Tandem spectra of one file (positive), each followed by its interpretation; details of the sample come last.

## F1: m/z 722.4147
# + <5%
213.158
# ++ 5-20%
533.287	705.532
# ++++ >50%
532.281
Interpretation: Tentatively Antioxidant TH-1790, Cc1cc(C(C)(C)C)c(O)c(C)c1Cn1c(=O)n(Cc2c(C)cc(C(C)(C)C)c(O)c2C)c(=O)n(Cc2c(C)cc(C(C)(C)C)c(O)c2C)c1=O (C42H57N3O6, [M+Na]+). Likely class: Benzene and substituted derivatives. A better scan would help confirm this. (p = 0.53). Observed at 640 s.
Possible structures for C42H57N3O6 [M+Na]+ (probability): Antioxidant TH-1790, Cc1cc(C(C)(C)C)c(O)c(C)c1Cn1c(=O)n(Cc2c(C)cc(C(C)(C)C)c(O)c2C)c(=O)n(Cc2c(C)cc(C(C)(C)C)c(O)c2C)c1=O (0.53) | CCc1cc(Cn2c(=O)n(Cc3cc(CC)c(O)c(C(C)(C)C)c3)c(=O)n(Cc3cc(CC)c(O)c(C(C)(C)C)c3)c2=O)cc(C(C)(C)C)c1O (0.03) | CC(C)c1cc(Cn2c(=O)n(Cc3cc(C(C)C)c(O)c(C(C)C)c3)c(=O)n(Cc3cc(C(C)C)c(O)c(C(C)C)c3)c2=O)cc(C(C)C)c1O (0.03) | something else (0.41)

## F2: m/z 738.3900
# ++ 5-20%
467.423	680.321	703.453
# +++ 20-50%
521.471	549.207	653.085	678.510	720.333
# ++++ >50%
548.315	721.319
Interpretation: Best ion formula, uncertain: C42H57KN3O6+. Another ion of the same compound would help confirm this. Observed at 644 s.

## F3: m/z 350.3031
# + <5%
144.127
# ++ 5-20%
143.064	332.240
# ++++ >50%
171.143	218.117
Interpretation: The ion is C20H41NNaO2+. Another ion of the same compound would help confirm this. Observed at 648 s.

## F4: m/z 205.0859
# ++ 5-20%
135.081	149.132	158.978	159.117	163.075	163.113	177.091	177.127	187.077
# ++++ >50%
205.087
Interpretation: Best ion formula, uncertain: C12H13O3+. Observed at 659 s.

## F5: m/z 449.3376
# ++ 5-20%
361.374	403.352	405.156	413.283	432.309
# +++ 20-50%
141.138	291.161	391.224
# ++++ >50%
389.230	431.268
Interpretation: Best ion formula, uncertain: C26H45N2O4+. A better scan would help confirm this. Some main peaks are unassigned, so the spectrum may be mixed. Observed at 683 s.

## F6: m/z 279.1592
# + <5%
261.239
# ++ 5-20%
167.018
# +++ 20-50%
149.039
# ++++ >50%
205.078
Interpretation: The ion is C16H23O4+. A better scan would help confirm this. Some main peaks are unassigned, so the spectrum may be mixed. Observed at 688 s.

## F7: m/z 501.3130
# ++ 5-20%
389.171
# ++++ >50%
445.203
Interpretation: Best ion formula, uncertain: C30H46O4P+. A better scan would help confirm this. Some main peaks are unassigned, so the spectrum may be mixed. Observed at 689 s.

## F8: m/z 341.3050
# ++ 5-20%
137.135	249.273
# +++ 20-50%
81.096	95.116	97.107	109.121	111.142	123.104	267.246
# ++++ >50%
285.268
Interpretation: Best ion formula, uncertain: C21H41O3+. A better scan would help confirm this. Some main peaks are unassigned, so the spectrum may be mixed. Observed at 700 s.

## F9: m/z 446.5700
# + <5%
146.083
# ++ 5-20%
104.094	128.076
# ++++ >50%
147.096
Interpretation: Reads as siloxane background ion. A better scan would help confirm this. (p = 0.93). Observed at 702 s.

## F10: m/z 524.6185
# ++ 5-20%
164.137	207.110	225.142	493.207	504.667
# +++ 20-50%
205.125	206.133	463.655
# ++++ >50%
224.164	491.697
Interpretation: Reads as inorganic or metal-containing ion. A better scan would help confirm this. (p = 0.78). Observed at 708 s.

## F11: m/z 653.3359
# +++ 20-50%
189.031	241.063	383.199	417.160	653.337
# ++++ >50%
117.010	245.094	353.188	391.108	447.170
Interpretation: Best ion formula, uncertain: C34H55O8P2+. (p = 0.57). Observed at 726 s.
Peak assignments: 653.337 C34H55O8P2+ (precursor) | 447.170 C20H33O7P2+ | 417.160 C19H31O6P2+ | 391.108 C16H25O7P2+ | 383.199 C20H32O5P+ | 245.094 C11H18O4P+ | 241.063 C11H14O4P+ | 189.031 C7H10O4P+

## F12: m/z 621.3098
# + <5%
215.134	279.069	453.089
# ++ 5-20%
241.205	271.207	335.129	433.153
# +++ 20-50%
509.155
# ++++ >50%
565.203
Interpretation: The ion is C33H51O7P2+. A better scan would help confirm this. Some main peaks are unassigned, so the spectrum may be mixed. Observed at 730 s.

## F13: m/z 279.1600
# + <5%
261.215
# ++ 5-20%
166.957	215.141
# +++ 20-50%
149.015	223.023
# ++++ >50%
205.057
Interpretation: The ion is C16H23O4+. A better scan would help confirm this. Some main peaks are unassigned, so the spectrum may be mixed. Observed at 734 s.

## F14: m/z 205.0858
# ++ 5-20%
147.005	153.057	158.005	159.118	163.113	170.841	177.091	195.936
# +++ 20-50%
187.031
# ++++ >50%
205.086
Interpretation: Best ion formula, uncertain: C12H13O3+. A better scan would help confirm this. Observed at 738 s.

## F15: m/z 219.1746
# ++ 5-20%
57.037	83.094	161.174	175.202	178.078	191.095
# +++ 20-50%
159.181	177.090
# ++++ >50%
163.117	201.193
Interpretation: Best ion formula, uncertain: C15H23O+. A better scan would help confirm this. Some main peaks are unassigned, so the spectrum may be mixed. Observed at 756 s.

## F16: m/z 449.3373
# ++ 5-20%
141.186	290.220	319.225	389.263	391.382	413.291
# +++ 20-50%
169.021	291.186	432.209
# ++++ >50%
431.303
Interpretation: Best ion formula, uncertain: C26H45N2O4+. A better scan would help confirm this. (p = 0.79). Observed at 765 s.
Possible structures for C26H41NO4 [M+NH4]+ (probability): 4-(octadecanoylcarbamoyl)benzoic acid, CCCCCCCCCCCCCCCCCC(=O)NC(=O)c1ccc(C(=O)O)cc1 (0.25) | something else (0.75)
Peak assignments: 319.225 C20H31O3+ loss of C6H14N2O

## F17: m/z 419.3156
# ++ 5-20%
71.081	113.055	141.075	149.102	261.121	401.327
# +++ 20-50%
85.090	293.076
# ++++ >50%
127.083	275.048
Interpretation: The ion is C26H43O4+. A better scan would help confirm this. Some main peaks are unassigned, so the spectrum may be mixed. Observed at 778 s.

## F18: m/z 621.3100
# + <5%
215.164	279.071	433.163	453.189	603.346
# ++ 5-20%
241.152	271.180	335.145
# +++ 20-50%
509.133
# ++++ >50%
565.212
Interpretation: The ion is C33H51O7P2+. A better scan would help confirm this. Some main peaks are unassigned, so the spectrum may be mixed. Observed at 783 s.

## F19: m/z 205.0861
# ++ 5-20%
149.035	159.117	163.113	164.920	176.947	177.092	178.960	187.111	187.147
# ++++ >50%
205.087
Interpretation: Best ion formula, uncertain: C12H13O3+. A better scan would help confirm this. Observed at 790 s.

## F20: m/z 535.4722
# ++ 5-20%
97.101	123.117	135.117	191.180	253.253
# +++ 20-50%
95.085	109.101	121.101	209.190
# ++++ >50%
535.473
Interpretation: Best ion formula, uncertain: C34H63O4+. Observed at 805 s.
Peak assignments: 535.473 C34H63O4+ (precursor) | 253.253 C17H33O+ | 209.190 C14H25O+ | 191.180 C14H23+ | 135.117 C10H15+ | 123.117 C9H15+ | 121.101 C9H13+ | 109.101 C8H13+ | 97.101 C7H13+ | 95.085 C7H11+

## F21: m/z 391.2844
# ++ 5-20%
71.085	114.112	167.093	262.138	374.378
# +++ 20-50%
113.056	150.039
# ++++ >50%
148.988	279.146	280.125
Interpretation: Best ion formula, uncertain: C24H39O4+. Some main peaks are unassigned, so the spectrum may be mixed. Observed at 810 s.

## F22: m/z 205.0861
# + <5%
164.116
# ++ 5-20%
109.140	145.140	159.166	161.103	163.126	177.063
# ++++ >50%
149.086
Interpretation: Best ion formula, uncertain: C12H13O3+. A better scan would help confirm this. Some main peaks are unassigned, so the spectrum may be mixed. Observed at 817 s.

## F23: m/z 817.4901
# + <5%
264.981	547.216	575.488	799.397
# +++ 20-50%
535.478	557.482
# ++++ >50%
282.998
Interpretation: Likely formula C40H75O13P ([M+Na]+, ion C40H75NaO13P+). A better scan would help confirm this. (p = 0.80). Observed at 818 s.
Peak assignments: 575.488 C33H67O7+

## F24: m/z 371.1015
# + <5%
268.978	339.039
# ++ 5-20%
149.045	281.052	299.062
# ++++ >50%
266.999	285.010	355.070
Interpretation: Reads as siloxane background ion. A better scan would help confirm this. (p = 0.93). Observed at 822 s.

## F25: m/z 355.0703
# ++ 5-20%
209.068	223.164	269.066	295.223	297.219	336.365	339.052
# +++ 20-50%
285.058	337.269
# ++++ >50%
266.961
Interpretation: Reads as siloxane background ion. A better scan would help confirm this. (p = 0.93). Observed at 825 s.

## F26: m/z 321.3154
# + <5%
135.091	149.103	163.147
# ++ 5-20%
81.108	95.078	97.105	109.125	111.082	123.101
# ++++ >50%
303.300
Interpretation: The ion is C22H41O+. A better scan would help confirm this. Observed at 829 s.

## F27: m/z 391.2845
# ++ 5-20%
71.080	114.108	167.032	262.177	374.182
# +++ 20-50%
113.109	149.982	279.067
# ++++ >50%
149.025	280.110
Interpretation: Likely formula C24H38O4 ([M+H]+, ion C24H39O4+). Some main peaks are unassigned, so the spectrum may be mixed. Observed at 831 s.

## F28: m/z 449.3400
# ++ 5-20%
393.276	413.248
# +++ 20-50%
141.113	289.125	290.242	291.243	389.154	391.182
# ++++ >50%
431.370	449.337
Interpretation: Best ion formula, uncertain: C26H45N2O4+. A better scan would help confirm this. Some main peaks are unassigned, so the spectrum may be mixed. Observed at 836 s.

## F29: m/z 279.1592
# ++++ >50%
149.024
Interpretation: Likely formula C16H22O4 ([M+H]+, ion C16H23O4+). (p = 0.86). Observed at 837 s.
Possible structures for C16H22O4 [M+H]+ (probability): Dibutyl phthalate, CCCCOC(=O)c1ccccc1C(=O)OCCCC (0.30) | Diisobutyl phthalate, CC(C)COC(=O)c1ccccc1C(=O)OCC(C)C (0.05) | Octyl hydrogen phthalate, CCCCCCCCOC(=O)c1ccccc1C(=O)O (0.05) | something else (0.60)
Peak assignments: 149.024 C8H5O3+ loss of C8H18O

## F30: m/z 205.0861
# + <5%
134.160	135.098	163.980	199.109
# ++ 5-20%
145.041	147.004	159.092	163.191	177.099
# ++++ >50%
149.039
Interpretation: The ion is C12H13O3+. A better scan would help confirm this. Observed at 839 s.

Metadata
Sample origin: Homo sapiens
Instrument: LTQ Velos ETD
Clinical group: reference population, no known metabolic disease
Material: cerebrospinal fluid
Method: LC-MS/MS lipidomics, positive mode
Study: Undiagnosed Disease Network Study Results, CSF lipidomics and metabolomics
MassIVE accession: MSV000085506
